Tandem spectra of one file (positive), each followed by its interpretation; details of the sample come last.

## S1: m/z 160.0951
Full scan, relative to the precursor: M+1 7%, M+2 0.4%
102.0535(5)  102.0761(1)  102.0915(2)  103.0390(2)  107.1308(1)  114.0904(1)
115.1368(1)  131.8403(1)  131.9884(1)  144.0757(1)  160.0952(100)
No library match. Formula: undetermined. Precursor loses CH2O2 to 114.0904. Small ions: 144.0757 C5H10N3O2+, 103.0390 C4H7O3+. Observed at 41 s. Energy setting: 15.

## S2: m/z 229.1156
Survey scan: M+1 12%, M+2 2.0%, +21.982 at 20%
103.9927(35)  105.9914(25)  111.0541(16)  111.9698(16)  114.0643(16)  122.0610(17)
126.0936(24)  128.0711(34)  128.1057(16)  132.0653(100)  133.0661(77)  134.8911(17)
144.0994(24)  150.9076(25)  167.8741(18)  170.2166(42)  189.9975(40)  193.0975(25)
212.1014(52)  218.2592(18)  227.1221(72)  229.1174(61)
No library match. Formula: undetermined. Small ions: 132.0653 C5H10NO3+. Observed at 45 s. Energy setting: 15.

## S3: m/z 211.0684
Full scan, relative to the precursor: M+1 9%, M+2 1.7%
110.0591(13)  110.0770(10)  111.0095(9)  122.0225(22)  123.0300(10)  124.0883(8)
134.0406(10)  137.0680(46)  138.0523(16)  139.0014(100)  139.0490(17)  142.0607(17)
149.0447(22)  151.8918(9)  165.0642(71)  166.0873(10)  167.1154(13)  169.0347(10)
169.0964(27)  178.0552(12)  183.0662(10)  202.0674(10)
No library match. Formula: undetermined. Precursor loses CH2O2 to 165.0642, C2H2O3 to 137.0680. Observed at 55 s. Energy setting: 15.

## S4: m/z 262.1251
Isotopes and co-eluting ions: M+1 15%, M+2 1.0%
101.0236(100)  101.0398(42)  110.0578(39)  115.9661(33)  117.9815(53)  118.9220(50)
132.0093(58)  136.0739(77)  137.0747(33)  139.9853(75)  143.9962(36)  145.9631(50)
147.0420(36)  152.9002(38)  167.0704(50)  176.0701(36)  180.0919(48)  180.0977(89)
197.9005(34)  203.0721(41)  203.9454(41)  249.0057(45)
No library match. Formula: undetermined. Small ions: 101.0398 C8H5+. Observed at 62 s. Energy setting: 15.

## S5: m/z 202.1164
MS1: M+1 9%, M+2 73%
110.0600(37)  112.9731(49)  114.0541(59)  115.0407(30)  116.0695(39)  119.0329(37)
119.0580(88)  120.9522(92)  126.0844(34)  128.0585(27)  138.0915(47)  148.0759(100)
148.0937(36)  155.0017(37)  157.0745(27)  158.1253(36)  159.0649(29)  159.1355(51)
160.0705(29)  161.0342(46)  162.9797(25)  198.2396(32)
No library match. Formula: undetermined. Precursor loses C3H6 to 160.0705. Small ions: 116.0695 C5H10NO2+. Observed at 62 s. Energy setting: 15.

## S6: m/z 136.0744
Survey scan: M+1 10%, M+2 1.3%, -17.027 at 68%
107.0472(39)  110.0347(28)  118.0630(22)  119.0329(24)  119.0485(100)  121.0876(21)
The ion is C8H10NO+. A better scan would help confirm this. Observed at 65 s. Energy setting: 15.

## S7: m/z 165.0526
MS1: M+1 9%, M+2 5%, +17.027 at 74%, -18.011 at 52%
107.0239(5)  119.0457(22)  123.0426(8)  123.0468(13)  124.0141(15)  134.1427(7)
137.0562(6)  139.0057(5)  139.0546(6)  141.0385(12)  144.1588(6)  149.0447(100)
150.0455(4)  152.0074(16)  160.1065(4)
Best ion formula, uncertain: C7H10NaO3+. Another ion of the same compound would help confirm this. Some main peaks are unassigned, so the spectrum may be mixed. Observed at 66 s. Energy setting: 15.

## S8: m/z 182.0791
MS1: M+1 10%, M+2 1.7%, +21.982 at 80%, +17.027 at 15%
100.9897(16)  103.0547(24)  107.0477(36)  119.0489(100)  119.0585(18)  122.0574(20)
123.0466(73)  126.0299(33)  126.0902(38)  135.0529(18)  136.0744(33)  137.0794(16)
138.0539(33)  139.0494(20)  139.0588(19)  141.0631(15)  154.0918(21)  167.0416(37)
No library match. Formula: undetermined. Precursor loses CH2O2 to 136.0744, C2H4O2 to 122.0574, C2H5NO2 to 107.0477. Observed at 71 s. Energy setting: 15.

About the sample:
Acquired on: Waters SYNAPT G2-S
